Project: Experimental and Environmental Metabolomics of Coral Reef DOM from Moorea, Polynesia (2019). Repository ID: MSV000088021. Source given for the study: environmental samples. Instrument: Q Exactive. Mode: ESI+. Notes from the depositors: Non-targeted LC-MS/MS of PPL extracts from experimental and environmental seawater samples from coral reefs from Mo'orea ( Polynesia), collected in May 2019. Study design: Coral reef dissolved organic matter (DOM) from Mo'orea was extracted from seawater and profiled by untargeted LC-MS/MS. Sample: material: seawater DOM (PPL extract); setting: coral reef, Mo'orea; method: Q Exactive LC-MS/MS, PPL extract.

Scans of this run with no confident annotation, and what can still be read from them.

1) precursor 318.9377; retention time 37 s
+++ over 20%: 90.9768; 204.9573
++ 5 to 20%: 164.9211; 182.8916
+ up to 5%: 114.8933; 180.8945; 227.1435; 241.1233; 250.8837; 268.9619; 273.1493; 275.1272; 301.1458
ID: Likely inorganic or metal-containing ion.

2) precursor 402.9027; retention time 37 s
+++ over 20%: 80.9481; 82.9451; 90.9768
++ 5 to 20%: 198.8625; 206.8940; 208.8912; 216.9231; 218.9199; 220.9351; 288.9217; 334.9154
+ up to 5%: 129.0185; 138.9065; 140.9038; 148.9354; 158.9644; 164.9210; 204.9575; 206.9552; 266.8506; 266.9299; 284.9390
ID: Likely inorganic or metal-containing ion.

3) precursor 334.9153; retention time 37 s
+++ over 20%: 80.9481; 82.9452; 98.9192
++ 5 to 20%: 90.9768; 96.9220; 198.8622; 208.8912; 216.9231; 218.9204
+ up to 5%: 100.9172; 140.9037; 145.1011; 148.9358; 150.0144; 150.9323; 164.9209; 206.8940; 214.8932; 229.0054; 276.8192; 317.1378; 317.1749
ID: Likely inorganic or metal-containing ion.

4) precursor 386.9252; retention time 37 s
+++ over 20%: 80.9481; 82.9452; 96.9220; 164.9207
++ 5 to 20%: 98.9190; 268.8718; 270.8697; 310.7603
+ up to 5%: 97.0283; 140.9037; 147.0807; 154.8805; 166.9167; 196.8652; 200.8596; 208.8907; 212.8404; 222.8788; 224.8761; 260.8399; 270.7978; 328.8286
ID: Likely inorganic or metal-containing ion.

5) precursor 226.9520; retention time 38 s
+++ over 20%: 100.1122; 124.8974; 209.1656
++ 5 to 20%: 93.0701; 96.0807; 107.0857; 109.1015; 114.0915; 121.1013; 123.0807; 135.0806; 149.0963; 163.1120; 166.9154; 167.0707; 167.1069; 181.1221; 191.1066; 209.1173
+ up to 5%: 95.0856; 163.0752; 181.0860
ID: Likely salt cluster ion: C3H3O6Na4+. This scan alone may not settle the call.

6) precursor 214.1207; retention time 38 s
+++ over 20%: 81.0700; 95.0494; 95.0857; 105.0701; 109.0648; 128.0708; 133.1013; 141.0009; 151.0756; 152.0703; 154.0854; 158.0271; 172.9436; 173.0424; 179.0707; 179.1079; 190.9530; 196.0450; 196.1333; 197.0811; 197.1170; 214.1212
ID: The ion is C12H17NNaO+. This ion alone may not settle the call.

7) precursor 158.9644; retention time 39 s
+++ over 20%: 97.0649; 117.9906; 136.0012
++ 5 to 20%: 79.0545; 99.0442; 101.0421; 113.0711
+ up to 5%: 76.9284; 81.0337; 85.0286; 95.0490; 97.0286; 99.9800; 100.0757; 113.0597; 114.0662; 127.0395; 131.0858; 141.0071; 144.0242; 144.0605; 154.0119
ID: Likely inorganic or metal-containing ion. This scan alone may not settle the call.

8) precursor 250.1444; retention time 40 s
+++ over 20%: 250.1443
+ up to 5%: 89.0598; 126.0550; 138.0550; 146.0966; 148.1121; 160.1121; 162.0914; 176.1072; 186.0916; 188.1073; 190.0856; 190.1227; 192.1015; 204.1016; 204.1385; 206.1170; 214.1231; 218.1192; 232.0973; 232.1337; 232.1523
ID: The ion is C14H20NO3+.
Fragment ions: 126.0550 = C6H8NO2+; 138.0550 = C7H8NO2+; 146.0966 = C10H12N+; 148.1121 = C10H14N+; 160.1121 = C11H14N+ loss of C3H6O3; 162.0914 = C10H12NO+ loss of C4H8O2; 176.1072 = C11H14NO+ loss of C3H6O2; 186.0916 = C12H12NO+ loss of C2H8O2; 188.1073 = C12H14NO+ loss of C2H6O2; 190.0856 = C11H12NO2+ loss of C3H8O; 190.1227 = C12H16NO+ loss of C2H4O2; 192.1015 = C11H14NO2+ loss of C3H6O; 204.1016 = C12H14NO2+ loss of C2H6O; 204.1385 = C13H18NO+ loss of CH2O2; 206.1170 = C12H16NO2+ loss of C2H4O; 214.1231 = C14H16NO+ loss of 2 H2O; 232.1337 = C14H18NO2+ loss of H2O; 250.1443 = C14H20NO3+ precursor
